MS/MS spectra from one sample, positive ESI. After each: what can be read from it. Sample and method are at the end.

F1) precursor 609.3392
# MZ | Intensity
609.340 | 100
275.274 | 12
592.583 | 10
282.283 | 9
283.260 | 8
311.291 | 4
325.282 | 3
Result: Best ion formula, uncertain: C32H45N6O6+. A better scan would help confirm this. Observed at 734 s.
Assigned peaks: 275.274 = C20H35+; 283.260 = C14H31N6+; 311.291 = C16H35N6+; 609.340 = C32H45N6O6+ (precursor)

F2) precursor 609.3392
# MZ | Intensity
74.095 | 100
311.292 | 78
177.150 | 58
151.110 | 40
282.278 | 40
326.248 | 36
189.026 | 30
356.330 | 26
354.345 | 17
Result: Best ion formula, uncertain: C32H45N6O6+. A better scan would help confirm this. Observed at 734 s.
Assigned peaks: 151.110 = C8H13N3+•; 189.026 = C4H5N4O5+; 282.278 = C18H36NO+; 311.292 = C16H35N6+; 326.248 = C22H32NO+

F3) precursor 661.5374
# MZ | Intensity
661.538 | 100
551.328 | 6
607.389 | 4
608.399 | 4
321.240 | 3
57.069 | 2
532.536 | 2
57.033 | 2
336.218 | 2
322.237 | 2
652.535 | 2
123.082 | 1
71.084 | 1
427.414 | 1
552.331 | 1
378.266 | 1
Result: Best ion formula, uncertain: C39H74NaO6+. A better scan would help confirm this. Observed at 734 s.

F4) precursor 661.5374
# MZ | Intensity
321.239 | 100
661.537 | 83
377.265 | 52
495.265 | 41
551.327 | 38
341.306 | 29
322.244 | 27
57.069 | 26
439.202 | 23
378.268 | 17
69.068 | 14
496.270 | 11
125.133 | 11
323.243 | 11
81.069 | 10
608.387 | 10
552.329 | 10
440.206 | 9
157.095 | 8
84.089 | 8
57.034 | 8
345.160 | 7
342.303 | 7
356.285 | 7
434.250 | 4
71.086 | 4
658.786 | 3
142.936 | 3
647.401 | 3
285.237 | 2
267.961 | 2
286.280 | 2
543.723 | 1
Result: Best ion formula, uncertain: C39H74NaO6+. Observed at 734 s.
Assigned peaks: 57.034 = C3H5O+; 57.069 = C4H9+; 71.086 = C5H11+; 81.069 = C6H9+; 125.133 = C9H17+; 321.239 = C18H34NaO3+; 341.306 = C21H41O3+; 377.265 = C21H38NaO4+; 661.537 = C39H74NaO6+ (precursor)

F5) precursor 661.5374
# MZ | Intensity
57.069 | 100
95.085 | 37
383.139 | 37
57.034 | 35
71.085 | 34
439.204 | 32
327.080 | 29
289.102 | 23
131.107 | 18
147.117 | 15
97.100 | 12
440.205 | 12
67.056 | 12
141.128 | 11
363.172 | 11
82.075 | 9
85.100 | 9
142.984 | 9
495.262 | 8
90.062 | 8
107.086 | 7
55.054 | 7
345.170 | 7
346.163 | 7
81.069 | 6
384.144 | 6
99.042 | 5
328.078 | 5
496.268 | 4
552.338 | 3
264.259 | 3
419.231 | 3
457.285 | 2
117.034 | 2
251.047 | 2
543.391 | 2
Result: Best ion formula, uncertain: C39H74NaO6+. A better scan would help confirm this. Observed at 734 s.
Assigned peaks: 55.054 = C4H7+; 57.034 = C3H5O+; 57.069 = C4H9+; 71.085 = C5H11+; 81.069 = C6H9+; 85.100 = C6H13+; 95.085 = C7H11+; 97.100 = C7H13+; 99.042 = C3H8NaO2+; 107.086 = C8H11+; 131.107 = C7H15O2+; 141.128 = C9H17O+; 147.117 = C11H15+

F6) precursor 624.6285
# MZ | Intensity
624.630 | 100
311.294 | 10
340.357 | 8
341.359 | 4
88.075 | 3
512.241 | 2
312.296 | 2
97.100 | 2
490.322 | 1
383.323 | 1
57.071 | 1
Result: Tentatively 2-[2-hydroxyethyl(octadecyl)amino]ethyl octadecanoate, CCCCCCCCCCCCCCCCCCN(CCO)CCOC(=O)CCCCCCCCCCCCCCCCC or a related isomer (C40H81NO3, [M+H]+). Observed at 734 s.
Assigned peaks: 57.071 = C4H9+; 97.100 = C7H13+; 311.294 = C20H39O2+; 340.357 = C22H46NO+; 624.630 = C40H82NO3+ (precursor)
Ranked candidates for C40H81NO3 [M+H]+: 2-[2-hydroxyethyl(octadecyl)amino]ethyl octadecanoate, CCCCCCCCCCCCCCCCCCN(CCO)CCOC(=O)CCCCCCCCCCCCCCCCC 68%; other 32%

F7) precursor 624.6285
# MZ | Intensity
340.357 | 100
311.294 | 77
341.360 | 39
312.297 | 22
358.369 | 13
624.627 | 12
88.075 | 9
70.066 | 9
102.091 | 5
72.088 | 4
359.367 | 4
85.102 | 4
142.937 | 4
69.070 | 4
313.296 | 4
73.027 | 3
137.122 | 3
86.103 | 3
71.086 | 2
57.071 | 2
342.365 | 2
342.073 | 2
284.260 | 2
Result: Likely 2-[2-hydroxyethyl(octadecyl)amino]ethyl octadecanoate, CCCCCCCCCCCCCCCCCCN(CCO)CCOC(=O)CCCCCCCCCCCCCCCCC or a close isomer (C40H81NO3, [M+H]+). Likely class: Fatty Acyls. Observed at 735 s.
Assigned peaks: 70.066 = C4H8N+; 88.075 = C4H10NO+; 102.091 = C5H12NO+; 311.294 = C20H39O2+; 340.357 = C22H46NO+; 358.369 = C22H48NO2+; 624.627 = C40H82NO3+ (precursor)
Ranked candidates for C40H81NO3 [M+H]+: 2-[2-hydroxyethyl(octadecyl)amino]ethyl octadecanoate, CCCCCCCCCCCCCCCCCCN(CCO)CCOC(=O)CCCCCCCCCCCCCCCCC 71%; other 29%

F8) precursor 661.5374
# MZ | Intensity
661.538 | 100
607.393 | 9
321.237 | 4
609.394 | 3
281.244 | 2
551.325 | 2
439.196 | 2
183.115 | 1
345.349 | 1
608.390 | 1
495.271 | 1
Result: Best ion formula, uncertain: C39H74NaO6+. A better scan would help confirm this. Observed at 735 s.

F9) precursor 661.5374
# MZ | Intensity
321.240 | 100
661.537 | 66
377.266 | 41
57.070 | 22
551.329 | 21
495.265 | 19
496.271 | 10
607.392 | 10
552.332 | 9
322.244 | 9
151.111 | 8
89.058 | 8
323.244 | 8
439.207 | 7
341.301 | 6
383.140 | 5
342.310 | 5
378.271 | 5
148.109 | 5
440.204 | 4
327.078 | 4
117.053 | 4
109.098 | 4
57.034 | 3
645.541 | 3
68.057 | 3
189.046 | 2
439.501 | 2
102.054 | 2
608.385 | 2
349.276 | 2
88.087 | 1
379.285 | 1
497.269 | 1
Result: Best ion formula, uncertain: C39H74NaO6+. Observed at 735 s.
Assigned peaks: 57.070 = C4H9+; 151.111 = C10H15O+; 321.240 = C18H34NaO3+; 377.266 = C21H38NaO4+; 661.537 = C39H74NaO6+ (precursor)

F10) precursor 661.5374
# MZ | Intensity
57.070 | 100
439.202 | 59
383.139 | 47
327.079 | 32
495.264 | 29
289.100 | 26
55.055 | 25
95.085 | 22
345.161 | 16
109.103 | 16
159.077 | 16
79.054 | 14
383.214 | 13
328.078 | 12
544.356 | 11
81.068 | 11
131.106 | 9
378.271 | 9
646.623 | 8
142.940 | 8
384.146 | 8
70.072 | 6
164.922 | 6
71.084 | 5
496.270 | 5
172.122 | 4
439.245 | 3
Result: Best ion formula, uncertain: C39H74NaO6+. A better scan would help confirm this. Observed at 735 s.

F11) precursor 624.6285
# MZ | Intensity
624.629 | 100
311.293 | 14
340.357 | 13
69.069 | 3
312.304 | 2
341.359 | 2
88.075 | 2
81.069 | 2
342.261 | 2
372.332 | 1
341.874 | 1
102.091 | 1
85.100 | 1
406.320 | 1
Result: Tentatively 2-[2-hydroxyethyl(octadecyl)amino]ethyl octadecanoate, CCCCCCCCCCCCCCCCCCN(CCO)CCOC(=O)CCCCCCCCCCCCCCCCC or a related isomer (C40H81NO3, [M+H]+). Observed at 736 s.
Assigned peaks: 69.069 = C5H9+; 81.069 = C6H9+; 88.075 = C4H10NO+; 102.091 = C5H12NO+; 311.293 = C20H39O2+; 340.357 = C22H46NO+; 624.629 = C40H82NO3+ (precursor)
Ranked candidates for C40H81NO3 [M+H]+: 2-[2-hydroxyethyl(octadecyl)amino]ethyl octadecanoate, CCCCCCCCCCCCCCCCCCN(CCO)CCOC(=O)CCCCCCCCCCCCCCCCC 68%; other 32%

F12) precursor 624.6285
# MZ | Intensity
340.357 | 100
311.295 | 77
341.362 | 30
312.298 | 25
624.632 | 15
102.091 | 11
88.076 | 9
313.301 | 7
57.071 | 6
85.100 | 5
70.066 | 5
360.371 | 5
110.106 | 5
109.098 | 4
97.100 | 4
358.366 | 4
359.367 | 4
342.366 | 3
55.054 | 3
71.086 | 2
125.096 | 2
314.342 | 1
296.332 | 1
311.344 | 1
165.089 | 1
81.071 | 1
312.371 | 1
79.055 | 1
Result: Likely 2-[2-hydroxyethyl(octadecyl)amino]ethyl octadecanoate, CCCCCCCCCCCCCCCCCCN(CCO)CCOC(=O)CCCCCCCCCCCCCCCCC or a close isomer (C40H81NO3, [M+H]+). Observed at 736 s.
Assigned peaks: 57.071 = C4H9+; 88.076 = C4H10NO+; 97.100 = C7H13+; 102.091 = C5H12NO+; 311.295 = C20H39O2+; 340.357 = C22H46NO+; 358.366 = C22H48NO2+; 624.632 = C40H82NO3+ (precursor)
Ranked candidates for C40H81NO3 [M+H]+: 2-[2-hydroxyethyl(octadecyl)amino]ethyl octadecanoate, CCCCCCCCCCCCCCCCCCN(CCO)CCOC(=O)CCCCCCCCCCCCCCCCC 70%; other 30%

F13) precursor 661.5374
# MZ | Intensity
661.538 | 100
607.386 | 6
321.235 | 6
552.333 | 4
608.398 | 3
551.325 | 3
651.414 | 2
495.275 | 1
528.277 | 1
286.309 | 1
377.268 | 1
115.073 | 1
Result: Best ion formula, uncertain: C39H74NaO6+. A better scan would help confirm this. Observed at 736 s.

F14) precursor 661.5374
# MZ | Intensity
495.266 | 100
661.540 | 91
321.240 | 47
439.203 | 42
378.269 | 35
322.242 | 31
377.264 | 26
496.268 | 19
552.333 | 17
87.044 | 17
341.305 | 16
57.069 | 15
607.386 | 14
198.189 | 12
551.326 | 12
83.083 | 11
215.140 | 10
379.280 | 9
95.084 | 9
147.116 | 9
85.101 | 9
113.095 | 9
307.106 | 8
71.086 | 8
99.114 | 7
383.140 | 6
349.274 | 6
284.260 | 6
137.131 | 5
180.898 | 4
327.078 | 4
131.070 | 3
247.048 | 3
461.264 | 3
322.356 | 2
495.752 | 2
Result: Best ion formula, uncertain: C39H74NaO6+. Some main peaks are unassigned, so the spectrum may be mixed. Observed at 737 s.

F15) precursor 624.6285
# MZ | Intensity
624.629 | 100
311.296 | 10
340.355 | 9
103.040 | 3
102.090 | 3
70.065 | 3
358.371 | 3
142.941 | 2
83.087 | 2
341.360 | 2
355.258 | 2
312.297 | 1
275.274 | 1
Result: Best ion formula, uncertain: C40H82NO3+. A better scan would help confirm this. Observed at 737 s.

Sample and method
Source: Tunicata
MS platform: 6545 Q-TOF LC/MS
Study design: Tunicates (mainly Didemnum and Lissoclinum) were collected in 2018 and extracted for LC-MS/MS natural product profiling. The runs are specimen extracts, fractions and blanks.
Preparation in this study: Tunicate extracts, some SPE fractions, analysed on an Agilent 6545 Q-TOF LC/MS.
Method: Agilent 6545 Q-TOF LC/MS
Material: tunicate
Data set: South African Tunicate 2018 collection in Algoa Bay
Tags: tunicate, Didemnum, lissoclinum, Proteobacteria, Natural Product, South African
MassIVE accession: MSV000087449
